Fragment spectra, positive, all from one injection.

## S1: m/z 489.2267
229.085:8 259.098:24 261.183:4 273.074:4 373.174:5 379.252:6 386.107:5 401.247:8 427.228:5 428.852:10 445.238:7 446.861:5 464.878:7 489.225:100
The ion is C28H34NaO6+. A better scan would help confirm this. Elutes at 339 s.

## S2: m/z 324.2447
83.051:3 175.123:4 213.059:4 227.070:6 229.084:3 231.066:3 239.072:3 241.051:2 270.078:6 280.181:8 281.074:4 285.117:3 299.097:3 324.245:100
Tentative composition C21H30N3+. A better scan would help confirm this. Elutes at 341 s.

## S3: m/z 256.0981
180.043:2 184.078:5 189.051:1 198.054:2[C12H8NO2+ (C3H6O lost)] 205.048:2 212.068:3 213.079:16 217.048:3 227.073:3[C14H11O3+ (CH3N lost)] 229.048:7 241.075:8 243.061:2 252.947:3 256.098:100[precursor]
Likely formula C15H13NO3 ([M+H]+, ion C15H14NO3+). Elutes at 336 s.
Structure candidates for C15H13NO3 [M+H]+, most likely first: 17% 1-hydroxy-3-methoxy-10-methylacridin-9-one, COc1cc(O)c2c(=O)c3ccccc3n(C)c2c1; 83% other

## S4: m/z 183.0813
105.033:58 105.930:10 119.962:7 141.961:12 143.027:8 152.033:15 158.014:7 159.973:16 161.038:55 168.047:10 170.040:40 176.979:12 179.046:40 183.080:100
The ion is C13H11O+. A better scan would help confirm this. Some main peaks are unassigned, so the spectrum may be mixed. Elutes at 338 s.

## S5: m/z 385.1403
120.044:13[C7H6NO+] 136.039:91[C7H6NO2+] 137.045:12 220.059:14[C11H10NO4+] 220.097:100[C12H14NO3+] 221.098:28 229.088:29[C14H13O3+] 257.064:28 266.070:41 275.077:13 303.053:17 371.105:46 380.113:30 385.141:31[precursor]
Tentative composition C20H21N2O6+. Elutes at 340 s.

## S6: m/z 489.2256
229.085:4 259.096:10 261.104:2 261.179:3 265.083:3[C15H14NaO3+] 281.080:3 373.182:4[C25H25O3+] 395.114:2 399.234:3 401.247:11 402.251:3 445.234:17[C27H34NaO4+ (CO2 lost)] 446.238:4 489.226:100[precursor]
Likely formula C28H34O6 ([M+Na]+, ion C28H34NaO6+). A better scan would help confirm this. Elutes at 338 s.

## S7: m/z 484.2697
119.085:30[C9H11+] 205.104:51 221.130:33 259.097:57[C15H15O4+] 259.160:28 273.162:24[C21H21+] 319.218:25 341.227:34[C26H29+] 359.238:50[C26H31O+] 377.250:32[C26H33O2+] 403.230:45[C27H31O3+ (CH7NO3 lost)] 421.240:40[C27H33O4+ (CH5NO2 lost)] 467.246:100[C28H35O6+ (NH3 lost)] 484.271:84[precursor]
Tentative composition C28H38NO6+. This ion alone may not settle the call. Elutes at 339 s.

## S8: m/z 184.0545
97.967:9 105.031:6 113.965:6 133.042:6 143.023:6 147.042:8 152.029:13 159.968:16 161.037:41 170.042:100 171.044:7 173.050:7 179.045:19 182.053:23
Mass differences fit CH4O to 152.029. Elutes at 335 s.

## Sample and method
Organism or sample type: Citrus sinensis
Mass spectrometer: maXis 4G
Preparation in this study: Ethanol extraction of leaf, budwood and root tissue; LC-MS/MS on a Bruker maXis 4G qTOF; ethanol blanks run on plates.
Setting: orchard grove
Strain: Hamlin scion
Genotype: rootstock Swingle
Material: Roots
Disease rating: 1
Extract: ethanol
Study: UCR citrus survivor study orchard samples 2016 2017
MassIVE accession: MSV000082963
